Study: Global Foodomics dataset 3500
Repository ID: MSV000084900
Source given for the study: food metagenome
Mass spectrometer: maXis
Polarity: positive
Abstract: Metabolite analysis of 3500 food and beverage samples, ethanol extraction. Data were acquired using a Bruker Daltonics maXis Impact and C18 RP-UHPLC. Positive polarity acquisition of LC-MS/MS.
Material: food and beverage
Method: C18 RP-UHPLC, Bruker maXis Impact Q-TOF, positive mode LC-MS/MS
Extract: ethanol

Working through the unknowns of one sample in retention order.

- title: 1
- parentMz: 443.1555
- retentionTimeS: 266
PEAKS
177.054 (100) C10H9O3+
145.028 (43) C9H5O2+
178.058 (11)
195.101 (7) C11H15O3+
149.060 (5) C9H9O2+
//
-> Best ion formula, uncertain: C20H27O11+. Confidence 0.73.
Possible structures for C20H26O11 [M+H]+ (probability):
- 16% COc1cc(C=CC(=O)OCC2OC(OC(C)(C)C(=O)O)C(O)C(O)C2O)ccc1O
- 84% something else

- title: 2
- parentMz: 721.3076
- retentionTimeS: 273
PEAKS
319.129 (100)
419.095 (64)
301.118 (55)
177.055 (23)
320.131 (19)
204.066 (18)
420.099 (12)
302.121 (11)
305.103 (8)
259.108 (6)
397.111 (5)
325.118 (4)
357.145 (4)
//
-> Formula candidates: C37H45N4O11+ (95% of fragment height).

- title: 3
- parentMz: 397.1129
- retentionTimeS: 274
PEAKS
177.054 (100) C10H9O3+
145.028 (65) C9H5O2+
149.060 (12) C9H9O2+
178.057 (11)
117.033 (10) C8H5O+
146.032 (7)
//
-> Best ion formula, uncertain: C18H21O10+. Likely class: Cinnamic acids and derivatives. Confidence 0.86.

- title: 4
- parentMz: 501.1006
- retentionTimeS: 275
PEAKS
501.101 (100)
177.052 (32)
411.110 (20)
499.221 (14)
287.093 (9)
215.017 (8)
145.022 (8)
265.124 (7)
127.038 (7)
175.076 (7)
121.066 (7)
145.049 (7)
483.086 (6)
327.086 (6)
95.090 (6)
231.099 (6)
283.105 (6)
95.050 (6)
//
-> The ion is C22H22NaO12+. Another ion of the same compound would help confirm this.

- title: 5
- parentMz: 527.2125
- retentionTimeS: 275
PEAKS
231.029 (100) C12H7O5+
107.086 (71) C8H11+
243.138 (65) C16H19O2+
135.116 (58) C10H15+
261.147 (55) C16H21O3+
339.085 (45)
133.100 (30) C10H13+
105.071 (30) C8H9+
215.142 (30) C15H19O+
163.112 (27) C11H15O+
93.070 (25) C7H9+
115.039 (21) C5H7O3+
244.140 (19)
525.228 (18)
145.101 (18) C11H13+
119.085 (17) C9H11+
254.020 (15)
262.152 (14)
//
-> Best ion formula, uncertain: C25H35O12+. Confidence 0.70.

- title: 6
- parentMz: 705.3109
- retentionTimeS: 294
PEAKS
627.245 (100) C34H35N4O8+ (loss of C3H10O2)
474.166 (75) C26H24N3O6+
628.248 (42)
325.119 (34) C18H17N2O4+
204.065 (24) C11H10NO3+
303.135 (22) C16H19N2O4+
462.167 (20)
475.169 (19)
585.237 (15) C34H35NO8+•
285.123 (14) C16H17N2O3+
659.271 (13) C35H39N4O9+ (loss of C2H6O)
166.086 (13) C9H12NO2+
609.234 (13) C34H33N4O7+ (loss of C3H12O3)
506.192 (12) C27H28N3O7+ (loss of C10H17NO3)
357.147 (11)
629.252 (10)
456.154 (8) C26H22N3O5+
326.120 (6)
//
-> C37H45N4O10+; most likely C37H44N4O10 as [M+H]+. No structure assigned. Likely class: Tetrapyrroles and derivatives. Confidence 0.84.
Possible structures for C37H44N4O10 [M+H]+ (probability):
- 11% COC(=O)C1C(=O)c2c([nH]c(Cc3[nH]c(C=O)c(C)c3CCO)c2C)C1c1[nH]c(CC2NC(=O)C(CCOC(C)=O)=C2C)c(C)c1CCC(=O)O (in silico)
- 89% something else

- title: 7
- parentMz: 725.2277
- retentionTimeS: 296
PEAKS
419.133 (100) C21H23O9+
420.137 (22)
695.270 (10)
649.228 (9)
339.122 (9) C20H19O5+
319.128 (7)
404.110 (7)
153.055 (5) C8H9O3+
421.143 (5)
389.085 (4) C19H17O9+
696.274 (4)
//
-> Tentatively COc1ccc(-c2oc3c(OC)c(OC)c(OC)c(OC)c3c(=O)c2OC2OC(COC(=O)CC(C)(O)CC(=O)O)C(O)C(O)C2O)cc1OC or a related isomer (C33H40O18, [M+H]+). Likely class: Flavonoids. Confidence 0.51.
Possible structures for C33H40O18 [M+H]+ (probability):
- 8% Natsudaidain 3-(4-O-3-hydroxy-3-methylglutaroylglucoside), COc1ccc(-c2oc3c(OC)c(OC)c(OC)c(OC)c3c(=O)c2OC2OC(CO)C(OC(=O)CC(C)(O)CC(=O)O)C(O)C2O)cc1OC
- 5% COc1ccc(-c2oc3c(OC)c(OC)c(OC)c(OC)c3c(=O)c2OC2OC(COC(=O)CC(C)(O)CC(=O)O)C(O)C(O)C2O)cc1OC
- 87% something else

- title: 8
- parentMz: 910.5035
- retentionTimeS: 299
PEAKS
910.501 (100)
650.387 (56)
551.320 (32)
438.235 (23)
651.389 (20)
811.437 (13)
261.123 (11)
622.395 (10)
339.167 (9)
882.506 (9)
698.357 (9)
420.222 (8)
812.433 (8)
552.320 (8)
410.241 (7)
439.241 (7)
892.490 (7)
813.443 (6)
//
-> Losses from the precursor: H2O to 892.490, CO to 882.506.

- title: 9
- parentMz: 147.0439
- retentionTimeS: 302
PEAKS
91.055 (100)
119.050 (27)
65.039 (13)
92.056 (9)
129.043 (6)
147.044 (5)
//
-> Best ion formula, uncertain: C9H7O2+. May be an in-source fragment.

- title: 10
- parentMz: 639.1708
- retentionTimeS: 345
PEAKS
425.121 (100) C23H21O8+
147.044 (54) C9H7O2+
426.125 (14)
410.101 (11) C22H18O8+•
395.071 (10)
148.046 (8)
//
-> Best ion formula, uncertain: C32H31O14+. Confidence 0.63.
Possible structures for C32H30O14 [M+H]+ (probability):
- 11% COc1cc(-c2oc3cc(=O)cc(O)c-3cc2OC2OC(COC(=O)C=Cc3ccc(O)cc3)C(O)C(O)C2O)cc(OC)c1O
- 3% COc1ccc(-c2oc3cc(O)cc(O)c3c(=O)c2OC2OC(COC(=O)C=Cc3ccc(O)cc3)C(O)C(O)C2O)cc1OC
- 86% something else

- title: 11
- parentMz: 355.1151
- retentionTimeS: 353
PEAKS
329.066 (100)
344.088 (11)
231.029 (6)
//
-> Best ion formula, uncertain: C18H20NaO6+. Some main peaks are unassigned, so the spectrum may be mixed.

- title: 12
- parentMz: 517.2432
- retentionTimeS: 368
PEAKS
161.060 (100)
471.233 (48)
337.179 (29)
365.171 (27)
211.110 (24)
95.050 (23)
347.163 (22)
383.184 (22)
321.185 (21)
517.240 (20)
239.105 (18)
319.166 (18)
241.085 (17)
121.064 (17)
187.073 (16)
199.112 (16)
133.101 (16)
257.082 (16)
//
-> Losses from the precursor: C6H12O6 to 337.179. Low-mass fragments fit 133.101 C10H13+.

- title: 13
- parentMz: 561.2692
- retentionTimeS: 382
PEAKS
161.059 (100) C10H9O2+
369.204 (44) C23H29O4+ (loss of C7H12O6)
227.105 (29)
215.105 (26)
367.189 (22) C23H27O4+ (loss of C7H14O6)
395.185 (22) C24H27O5+ (loss of C6H14O5)
243.100 (21)
199.110 (20)
175.073 (20)
187.076 (18) C12H11O2+
133.065 (18) C9H9O+
171.081 (17)
245.119 (17)
239.129 (17)
483.237 (16) C28H35O7+ (loss of C2H6O3)
351.195 (15) C23H27O3+
370.211 (15)
341.209 (15)
//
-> Best ion formula, uncertain: C30H41O10+. Confidence 0.82.

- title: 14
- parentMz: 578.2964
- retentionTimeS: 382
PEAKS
161.060 (100) C10H9O2+
369.205 (40) C23H29O4+
367.191 (24) C23H27O4+
331.171 (23)
215.109 (22)
205.051 (22)
349.179 (21)
189.127 (20) C13H17O+
187.076 (20) C12H11O2+
539.259 (20)
185.096 (20) C13H13O+
483.239 (19) C28H35O7+ (loss of C2H9NO3)
95.012 (19) C5H3O2+
395.187 (19)
175.075 (18) C11H11O2+
149.095 (17) C10H13O+
197.095 (17) C14H13O+
345.187 (17)
//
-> C30H44NO10+; most likely C30H40O10 as [M+NH4]+. No structure assigned. Confidence 0.83.

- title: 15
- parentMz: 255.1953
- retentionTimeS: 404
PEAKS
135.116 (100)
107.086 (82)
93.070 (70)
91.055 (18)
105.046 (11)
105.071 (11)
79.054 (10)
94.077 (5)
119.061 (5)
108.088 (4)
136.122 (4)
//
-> Low-mass fragments fit 107.086 C8H11+, 93.070 C7H9+, 79.054 C6H7+.

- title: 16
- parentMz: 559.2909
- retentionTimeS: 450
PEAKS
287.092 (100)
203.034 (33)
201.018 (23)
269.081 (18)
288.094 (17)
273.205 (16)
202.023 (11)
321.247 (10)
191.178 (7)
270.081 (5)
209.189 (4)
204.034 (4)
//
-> Not annotated.

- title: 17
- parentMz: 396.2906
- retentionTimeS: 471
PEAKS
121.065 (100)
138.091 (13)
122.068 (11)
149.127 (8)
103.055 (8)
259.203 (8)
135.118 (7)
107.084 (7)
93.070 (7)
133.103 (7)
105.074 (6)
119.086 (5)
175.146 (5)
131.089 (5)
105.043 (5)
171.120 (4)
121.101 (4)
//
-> Low-mass fragments fit 121.065 C8H9O+, 119.086 C9H11+, 103.055 C8H7+, 93.070 C7H9+. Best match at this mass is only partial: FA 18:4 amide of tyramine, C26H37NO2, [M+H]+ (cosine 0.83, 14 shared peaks).

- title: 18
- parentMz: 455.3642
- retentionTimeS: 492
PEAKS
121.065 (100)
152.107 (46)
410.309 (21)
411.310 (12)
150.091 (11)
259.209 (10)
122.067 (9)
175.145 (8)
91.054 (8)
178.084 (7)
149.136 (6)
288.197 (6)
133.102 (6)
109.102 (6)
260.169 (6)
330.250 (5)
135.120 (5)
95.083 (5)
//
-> Low-mass fragments fit 152.107 C9H14NO+, 150.091 C9H12NO+, 133.102 C10H13+, 121.065 C8H9O+, 91.054 C7H7+. Formula candidates: C29H47N2O2+ (40% of fragment height).
